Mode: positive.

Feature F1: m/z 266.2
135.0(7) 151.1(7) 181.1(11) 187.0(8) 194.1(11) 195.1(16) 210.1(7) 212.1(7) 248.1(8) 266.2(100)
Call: Ion formula probably C18H20NO+. This scan alone may not settle the call. It comes off at 166 s.

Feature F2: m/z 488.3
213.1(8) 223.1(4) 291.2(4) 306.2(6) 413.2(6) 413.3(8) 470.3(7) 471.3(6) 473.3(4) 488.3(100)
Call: Ion formula probably C26H43NNaO6+. This scan alone may not settle the call. It comes off at 184 s.

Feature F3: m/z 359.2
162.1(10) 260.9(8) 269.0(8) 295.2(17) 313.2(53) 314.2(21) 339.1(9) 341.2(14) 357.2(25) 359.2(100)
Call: Ion formula probably C20H32NaO4+. Another ion of the same compound would help confirm this. It comes off at 239 s.

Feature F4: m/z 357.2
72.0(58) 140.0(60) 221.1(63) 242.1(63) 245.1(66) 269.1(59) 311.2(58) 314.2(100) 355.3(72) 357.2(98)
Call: Ion formula probably C20H30NaO4+. Another ion of the same compound would help confirm this. It comes off at 271 s.

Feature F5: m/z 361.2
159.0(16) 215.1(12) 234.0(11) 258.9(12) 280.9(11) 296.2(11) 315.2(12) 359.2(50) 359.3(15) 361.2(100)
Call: Ion formula probably C20H34NaO4+. This scan alone may not settle the call. It comes off at 317 s.

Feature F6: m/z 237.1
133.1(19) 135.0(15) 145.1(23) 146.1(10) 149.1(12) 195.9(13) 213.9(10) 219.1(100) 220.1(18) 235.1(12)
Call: C14H21O3+; most likely C14H20O3 as [M+H]+. No structure assigned. It comes off at 351 s.
Ranked candidates for C14H20O3 [M+H]+: 2-heptyl-6-hydroxybenzoic acid, CCCCCCCc1cccc(O)c1C(=O)O (0.38) | something else (0.62)

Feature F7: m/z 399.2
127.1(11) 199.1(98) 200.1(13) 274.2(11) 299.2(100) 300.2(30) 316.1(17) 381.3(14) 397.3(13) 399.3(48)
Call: Tentatively Tri(butoxyethyl)phosphate, CCCCOCCOP(=O)(OCCOCCCC)OCCOCCCC or a related isomer (C18H39O7P, [M+H]+). This scan alone may not settle the call. It comes off at 353 s.
Ranked candidates for C18H39O7P [M+H]+: Tri(butoxyethyl)phosphate, CCCCOCCOP(=O)(OCCOCCCC)OCCOCCCC (0.30) | tris[1-(2-methylpropoxy)ethyl] phosphate, CC(C)COC(C)OP(=O)(OC(C)OCC(C)C)OC(C)OCC(C)C (0.06) | tris(1-propoxypropyl) phosphate, CCCOC(CC)OP(=O)(OC(CC)OCCC)OC(CC)OCCC (0.03) | something else (0.61)

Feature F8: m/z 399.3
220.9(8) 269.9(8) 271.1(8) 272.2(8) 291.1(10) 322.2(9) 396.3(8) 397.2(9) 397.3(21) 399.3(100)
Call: Ion formula probably C21H44NaO5+. Another ion of the same compound would help confirm this. It comes off at 389 s.

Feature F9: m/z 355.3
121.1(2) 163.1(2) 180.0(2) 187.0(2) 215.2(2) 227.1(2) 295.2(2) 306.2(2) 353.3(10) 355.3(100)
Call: Ion formula probably C19H40NaO4+. Another ion of the same compound would help confirm this. It comes off at 396 s.

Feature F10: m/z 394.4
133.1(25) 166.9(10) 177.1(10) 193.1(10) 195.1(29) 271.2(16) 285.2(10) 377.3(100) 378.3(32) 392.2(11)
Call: C21H48NO5+; most likely C21H44O5 as [M+NH4]+. No structure assigned. This scan alone may not settle the call. It comes off at 407 s.

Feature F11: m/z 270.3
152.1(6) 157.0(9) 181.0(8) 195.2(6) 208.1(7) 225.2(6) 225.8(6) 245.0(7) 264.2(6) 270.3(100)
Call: Ion formula probably C18H40N+. This scan alone may not settle the call. It comes off at 408 s.

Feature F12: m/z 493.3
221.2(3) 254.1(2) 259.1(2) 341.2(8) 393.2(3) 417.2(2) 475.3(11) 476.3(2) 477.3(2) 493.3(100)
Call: Ion formula probably C25H42NaO8+. This scan alone may not settle the call. It comes off at 429 s.
Ranked candidates for C25H42O8 [M+Na]+: CCCCCC(O)C=CC1C(=O)CC(O)C1CCCCCCC(=O)OC(CO)COC(C)=O (0.09) | CCCCCC(O)C=CC1C(=O)CC(O)C1CCCCCCC(=O)OCC(CO)OC(C)=O (0.07) | CCCCCC(O)C=CC1C(=O)CC(O)C1CCCCCCC(=O)OCC(O)COC(C)=O (0.05) | something else (0.79)

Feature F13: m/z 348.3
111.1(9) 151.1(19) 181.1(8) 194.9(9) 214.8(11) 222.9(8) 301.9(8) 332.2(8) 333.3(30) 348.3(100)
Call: Ion formula probably C20H39NNaO2+. Another ion of the same compound would help confirm this. It comes off at 437 s.

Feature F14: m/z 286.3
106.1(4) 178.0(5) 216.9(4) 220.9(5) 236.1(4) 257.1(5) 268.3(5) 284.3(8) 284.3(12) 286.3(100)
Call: Ion formula probably C18H40NO+. This scan alone may not settle the call. It comes off at 450 s.

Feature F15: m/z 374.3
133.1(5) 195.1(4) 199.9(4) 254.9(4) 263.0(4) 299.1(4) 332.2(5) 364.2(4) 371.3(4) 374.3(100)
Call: Ion formula probably C22H41NNaO2+. Another ion of the same compound would help confirm this. It comes off at 464 s.

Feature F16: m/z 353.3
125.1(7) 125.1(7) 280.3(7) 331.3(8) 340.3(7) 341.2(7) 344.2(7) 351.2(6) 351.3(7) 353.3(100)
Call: Ion formula probably C19H38NaO4+. Another ion of the same compound would help confirm this. It comes off at 482 s.

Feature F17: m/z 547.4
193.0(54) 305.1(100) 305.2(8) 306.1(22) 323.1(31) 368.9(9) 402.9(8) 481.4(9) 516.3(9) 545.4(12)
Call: Tentatively Tris(2-ethylhexyl)trimellitate, CCCCC(CC)COC(=O)c1ccc(C(=O)OCC(CC)CCCC)c(C(=O)OCC(CC)CCCC)c1 or a related isomer (C33H54O6, [M+H]+). Likely class: Benzene and substituted derivatives. It comes off at 498 s.
Ranked candidates for C33H54O6 [M+H]+: Tris(2-ethylhexyl)trimellitate, CCCCC(CC)COC(=O)c1ccc(C(=O)OCC(CC)CCCC)c(C(=O)OCC(CC)CCCC)c1 (0.22) | trioctyl benzene-1,2,4-tricarboxylate, CCCCCCCCOC(=O)c1ccc(C(=O)OCCCCCCCC)c(C(=O)OCCCCCCCC)c1 (0.15) | CCCCCC(C)COC(=O)c1ccc(C(=O)OCCC(C)CCCC)c(C(=O)OCCCCC(C)CC)c1 (0.06) | tris(2-methylheptyl) benzene-1,2,4-tricarboxylate, CCCCCC(C)COC(=O)c1ccc(C(=O)OCC(C)CCCCC)c(C(=O)OCC(C)CCCCC)c1 (0.03) | something else (0.54)

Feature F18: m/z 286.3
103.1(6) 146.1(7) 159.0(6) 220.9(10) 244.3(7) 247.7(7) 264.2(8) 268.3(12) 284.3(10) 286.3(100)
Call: Ion formula probably C18H40NO+. This scan alone may not settle the call. It comes off at 515 s.

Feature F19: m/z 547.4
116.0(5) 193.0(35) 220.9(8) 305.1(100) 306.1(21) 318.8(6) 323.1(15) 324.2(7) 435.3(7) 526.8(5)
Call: C33H55O6+; most likely C33H54O6 as [M+H]+. No structure assigned. Likely class: Benzene and substituted derivatives. It comes off at 531 s.
Ranked candidates for C33H54O6 [M+H]+: Tris(2-ethylhexyl)trimellitate, CCCCC(CC)COC(=O)c1ccc(C(=O)OCC(CC)CCCC)c(C(=O)OCC(CC)CCCC)c1 (0.42) | trioctyl benzene-1,2,4-tricarboxylate, CCCCCCCCOC(=O)c1ccc(C(=O)OCCCCCCCC)c(C(=O)OCCCCCCCC)c1 (0.20) | CCCCCC(C)COC(=O)c1ccc(C(=O)OCCC(C)CCCC)c(C(=O)OCCCCC(C)CC)c1 (0.06) | tris(2-methylheptyl) benzene-1,2,4-tricarboxylate, CCCCCC(C)COC(=O)c1ccc(C(=O)OCC(C)CCCCC)c(C(=O)OCC(C)CCCCC)c1 (0.03) | something else (0.29)

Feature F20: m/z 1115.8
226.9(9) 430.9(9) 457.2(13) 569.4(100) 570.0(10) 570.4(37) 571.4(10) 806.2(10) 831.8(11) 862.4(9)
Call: Ion formula C66H108NaO12+; adduct and structure open. Another ion of the same compound would help confirm this. It comes off at 560 s.

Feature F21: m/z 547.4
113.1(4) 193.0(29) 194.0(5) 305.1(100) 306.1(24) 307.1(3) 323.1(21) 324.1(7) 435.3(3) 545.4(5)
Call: C33H55O6+; most likely C33H54O6 as [M+H]+. No structure assigned. Likely class: Benzene and substituted derivatives. It comes off at 563 s.
Ranked candidates for C33H54O6 [M+H]+: Tris(2-ethylhexyl)trimellitate, CCCCC(CC)COC(=O)c1ccc(C(=O)OCC(CC)CCCC)c(C(=O)OCC(CC)CCCC)c1 (0.27) | trioctyl benzene-1,2,4-tricarboxylate, CCCCCCCCOC(=O)c1ccc(C(=O)OCCCCCCCC)c(C(=O)OCCCCCCCC)c1 (0.19) | tris(6-methylheptyl) benzene-1,2,4-tricarboxylate, CC(C)CCCCCOC(=O)c1ccc(C(=O)OCCCCCC(C)C)c(C(=O)OCCCCCC(C)C)c1 (0.05) | trioctan-2-yl benzene-1,2,4-tricarboxylate, CCCCCCC(C)OC(=O)c1ccc(C(=O)OC(C)CCCCCC)c(C(=O)OC(C)CCCCCC)c1 (0.04) | something else (0.45)

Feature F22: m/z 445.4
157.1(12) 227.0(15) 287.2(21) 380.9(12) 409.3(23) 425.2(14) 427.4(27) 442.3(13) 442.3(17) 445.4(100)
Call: Ion formula probably C29H49O3+. This scan alone may not settle the call. It comes off at 564 s.

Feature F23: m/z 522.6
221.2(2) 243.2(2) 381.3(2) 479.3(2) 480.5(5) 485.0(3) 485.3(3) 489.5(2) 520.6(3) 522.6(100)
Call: Ion formula probably C36H76N+. This scan alone may not settle the call. It comes off at 566 s.

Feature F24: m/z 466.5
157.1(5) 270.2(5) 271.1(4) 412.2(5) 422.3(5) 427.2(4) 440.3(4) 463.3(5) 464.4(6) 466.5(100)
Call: Ion formula probably C32H68N+. This scan alone may not settle the call. It comes off at 582 s.

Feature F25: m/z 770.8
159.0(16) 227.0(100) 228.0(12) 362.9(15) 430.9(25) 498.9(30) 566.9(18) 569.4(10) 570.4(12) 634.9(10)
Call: Likely salt cluster ion: C11H7O18F6Na10+. This scan alone may not settle the call. It comes off at 588 s.

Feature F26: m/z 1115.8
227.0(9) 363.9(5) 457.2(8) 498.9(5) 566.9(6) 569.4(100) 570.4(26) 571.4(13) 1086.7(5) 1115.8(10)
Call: Ion formula probably C66H108NaO12+. Another ion of the same compound would help confirm this. It comes off at 590 s.

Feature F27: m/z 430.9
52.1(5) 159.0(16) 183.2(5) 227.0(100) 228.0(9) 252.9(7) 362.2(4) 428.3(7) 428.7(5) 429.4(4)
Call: Reads as inorganic or metal-containing ion. It comes off at 603 s.

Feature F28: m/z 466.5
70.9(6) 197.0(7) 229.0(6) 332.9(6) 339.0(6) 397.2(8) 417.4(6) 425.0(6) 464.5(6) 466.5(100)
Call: Ion formula probably C32H68N+. This scan alone may not settle the call. It comes off at 614 s.

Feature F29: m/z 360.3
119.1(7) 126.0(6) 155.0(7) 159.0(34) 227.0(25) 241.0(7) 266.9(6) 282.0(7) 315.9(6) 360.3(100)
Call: Ion formula C22H43NNaO+; adduct and structure open. Another ion of the same compound would help confirm this. It comes off at 615 s.

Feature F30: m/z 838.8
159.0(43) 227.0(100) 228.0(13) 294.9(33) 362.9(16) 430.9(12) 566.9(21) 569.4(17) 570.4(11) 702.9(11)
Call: Likely salt cluster ion: C12H8O20F6Na11+. This scan alone may not settle the call. It comes off at 621 s.

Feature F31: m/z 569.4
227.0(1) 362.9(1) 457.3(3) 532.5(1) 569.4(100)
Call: Ion formula probably C33H54NaO6+. Another ion of the same compound would help confirm this. It comes off at 626 s.

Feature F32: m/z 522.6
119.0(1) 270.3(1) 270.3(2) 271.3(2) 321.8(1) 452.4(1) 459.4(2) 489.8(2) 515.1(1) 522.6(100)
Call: Ion formula probably C36H76N+. This scan alone may not settle the call. It comes off at 630 s.

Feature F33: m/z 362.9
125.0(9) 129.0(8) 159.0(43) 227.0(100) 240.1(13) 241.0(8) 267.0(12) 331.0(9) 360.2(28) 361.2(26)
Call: Reads as inorganic or metal-containing ion. This scan alone may not settle the call. It comes off at 635 s.

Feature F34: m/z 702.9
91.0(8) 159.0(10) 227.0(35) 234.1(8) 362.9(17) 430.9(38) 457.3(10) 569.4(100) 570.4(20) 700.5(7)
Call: Likely salt cluster ion: C10H6O16F6Na9+. This scan alone may not settle the call. It comes off at 638 s.

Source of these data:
Sample origin: Cyanobacteria
Mass spectrometer: maXis
Preparation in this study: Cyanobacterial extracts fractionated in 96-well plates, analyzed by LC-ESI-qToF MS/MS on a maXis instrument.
Method: LC-ESI-qToF MS/MS, maXis
Project: Cyanobacteria
MassIVE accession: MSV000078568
